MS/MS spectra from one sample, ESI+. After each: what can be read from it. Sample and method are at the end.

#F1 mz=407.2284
Very strong [50-100%]: m/z 120.0819 [C8H10N+], 276.1353 [C14H18N3O3+ loss of C6H13NO2]
Strong [20-50%]: m/z 103.0542 [C8H7+], 165.0990 [C4H13N4O3+], 197.1208 [C14H15N+•], 243.1410, 259.1112, 260.1629
Medium [5-20%]: m/z 132.1032, 242.1452
Call: Tentatively Phe-Gln-Leu, CC(C)CC(NC(=O)C(CCC(N)=O)NC(=O)C(N)Cc1ccccc1)C(=O)O or a related isomer (C20H30N4O5, [M+H]+). Likely class: Polypeptides. (p = 0.52). tR 12.6 min.
Ranked candidates for C20H30N4O5 [M+H]+: Phe-Gln-Leu, CC(C)CC(NC(=O)C(CCC(N)=O)NC(=O)C(N)Cc1ccccc1)C(=O)O 15%; Phe-Gln-Ile, CCC(C)C(NC(=O)C(CCC(N)=O)NC(=O)C(N)Cc1ccccc1)C(=O)O 8%; other 77%

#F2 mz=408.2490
Very strong [50-100%]: m/z 136.0757 [C8H10NO+], 254.0831
Strong [20-50%]: m/z 130.0657 [C9H8N+], 249.1602 [C14H21N2O2+ loss of C7H13NO3], 254.1266 [C12H18N2O4+•], 282.1140, 284.1488 [C14H22NO5+ loss of C7H12N2], 295.1653 [C15H23N2O4+ loss of C6H11NO]
Medium [5-20%]: m/z 156.0902, 201.0529 [C10H7N3O2+•]
Call: Tentative composition C21H34N3O5+. (p = 0.55). tR 12.7 min.
Ranked candidates for C21H33N3O5 [M+H]+: Ile-Tyr-Leu, CCC(C)C(N)C(=O)NC(Cc1ccc(O)cc1)C(=O)NC(CC(C)C)C(=O)O 10%; Leu-Tyr-Leu, CC(C)CC(N)C(=O)NC(Cc1ccc(O)cc1)C(=O)NC(CC(C)C)C(=O)O 6%; Neurotensin 11-13, CCC(C)C(NC(=O)C(N)Cc1ccc(O)cc1)C(=O)NC(CC(C)C)C(=O)O 5%; Ile-Tyr-Ile, CCC(C)C(N)C(=O)NC(Cc1ccc(O)cc1)C(=O)NC(C(=O)O)C(C)CC 5%; Tyr-Leu-Leu, CC(C)CC(NC(=O)C(CC(C)C)NC(=O)C(N)Cc1ccc(O)cc1)C(=O)O 4%; other 70%

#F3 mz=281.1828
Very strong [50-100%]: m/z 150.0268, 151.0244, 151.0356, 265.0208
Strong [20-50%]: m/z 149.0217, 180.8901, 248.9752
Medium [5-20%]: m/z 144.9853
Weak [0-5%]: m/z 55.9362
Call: The ion is C13H26N2NaO3+. This ion alone may not settle the call. tR 12.8 min.

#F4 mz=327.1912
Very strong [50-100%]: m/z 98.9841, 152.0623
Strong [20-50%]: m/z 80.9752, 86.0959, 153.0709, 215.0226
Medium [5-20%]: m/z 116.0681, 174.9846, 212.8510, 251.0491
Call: The ion is C16H27N2O5+. A better scan would help confirm this. tR 12.8 min.

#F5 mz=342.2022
Very strong [50-100%]: m/z 86.0973 [C5H12N+]
Strong [20-50%]: m/z 279.1609
Medium [5-20%]: m/z 296.1914, 296.2076, 301.1319
Weak [0-5%]: m/z 69.0688
Call: Tentative composition C16H28N3O5+. (p = 0.68). tR 12.4 min.

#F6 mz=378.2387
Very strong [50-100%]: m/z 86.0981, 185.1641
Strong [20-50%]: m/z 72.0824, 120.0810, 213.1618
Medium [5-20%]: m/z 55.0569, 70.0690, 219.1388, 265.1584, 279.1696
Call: The ion is C20H32N3O4+. A better scan would help confirm this. tR 12.5 min.

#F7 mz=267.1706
Very strong [50-100%]: m/z 142.1231 [C8H16NO+ loss of C6H7NO2]
Strong [20-50%]: m/z 70.0671
Medium [5-20%]: m/z 69.0732, 74.0610 [C3H8NO+ loss of C11H15NO2], 86.0556, 97.0666, 166.1184, 178.9609, 206.0904, 207.0863
Call: Ion C14H23N2O3+, likely [M+H]+ of C14H22N2O3; structure open. Likely class: Carboxylic acids and derivatives. A better scan would help confirm this. (p = 0.85). tR 12.4 min.

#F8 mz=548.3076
Very strong [50-100%]: m/z 229.1563 [C11H21N2O3+]
Strong [20-50%]: m/z 191.1173 [C11H15N2O+], 530.3063, 548.3096 [C27H42N5O7+ precursor]
Medium [5-20%]: m/z 70.0667, 120.0825, 219.1145, 312.1806 [C16H26NO5+], 312.2037, 330.1961 [C19H26N2O3+•]
Call: Tentative composition C27H42N5O7+. (p = 0.51). tR 12.5 min.

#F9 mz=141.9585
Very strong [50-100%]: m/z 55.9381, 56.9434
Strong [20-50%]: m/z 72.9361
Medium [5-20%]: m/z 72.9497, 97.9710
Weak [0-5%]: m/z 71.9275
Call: Reads as inorganic or metal-containing ion. (p = 0.80). tR 12.5 min.

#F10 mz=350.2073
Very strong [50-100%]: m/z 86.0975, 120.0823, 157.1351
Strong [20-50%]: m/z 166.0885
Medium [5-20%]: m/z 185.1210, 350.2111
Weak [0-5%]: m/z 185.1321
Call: The ion is C18H28N3O4+. A better scan would help confirm this. Some main peaks are unassigned, so the spectrum may be mixed. tR 12.6 min.

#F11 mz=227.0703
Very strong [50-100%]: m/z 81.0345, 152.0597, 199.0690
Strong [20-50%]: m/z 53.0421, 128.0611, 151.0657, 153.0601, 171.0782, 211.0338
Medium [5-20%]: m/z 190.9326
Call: Tentative composition C14H11O3+. A better scan would help confirm this. Some main peaks are unassigned, so the spectrum may be mixed. tR 12.4 min.

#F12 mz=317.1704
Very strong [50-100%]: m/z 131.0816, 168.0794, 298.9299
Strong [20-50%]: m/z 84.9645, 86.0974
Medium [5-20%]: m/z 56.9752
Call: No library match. Formula: undetermined. Fragments with one fitting formula: 131.0816 C5H11N2O2+, 86.0974 C5H12N+. Commonly read as 86.0974 (leucine or isoleucine immonium), though other structures fit. tR 12.8 min.

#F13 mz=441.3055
Very strong [50-100%]: m/z 229.1555 [C11H21N2O3+]
Strong [20-50%]: m/z 185.1635, 199.1819 [C11H23N2O+], 215.1419 [C13H17N3+•], 227.1785, 441.3018
Medium [5-20%]: m/z 70.0682, 86.0967 [C5H12N+], 227.1650 [C13H23O3+], 326.2451 [C17H32N3O3+ loss of C5H9NO2]
Call: Ion C22H41N4O5+, likely [M+H]+ of C22H40N4O5; structure open. (p = 0.90). tR 12.7 min.

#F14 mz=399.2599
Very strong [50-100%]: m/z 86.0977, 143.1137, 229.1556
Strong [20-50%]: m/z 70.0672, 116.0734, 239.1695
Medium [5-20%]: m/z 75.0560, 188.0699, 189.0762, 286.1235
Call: The ion is C19H35N4O5+. A better scan would help confirm this. tR 12.6 min.

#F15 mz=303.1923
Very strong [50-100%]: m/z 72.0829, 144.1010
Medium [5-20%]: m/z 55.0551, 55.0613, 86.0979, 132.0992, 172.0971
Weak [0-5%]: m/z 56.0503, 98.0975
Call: Tentative composition C14H27N2O5+. A better scan would help confirm this. tR 12.5 min.

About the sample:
Source given for the study: vinegar
Mass spectrometer: Agilent 5977B,  TripleTOF5600
Material: commercial vinegar
Data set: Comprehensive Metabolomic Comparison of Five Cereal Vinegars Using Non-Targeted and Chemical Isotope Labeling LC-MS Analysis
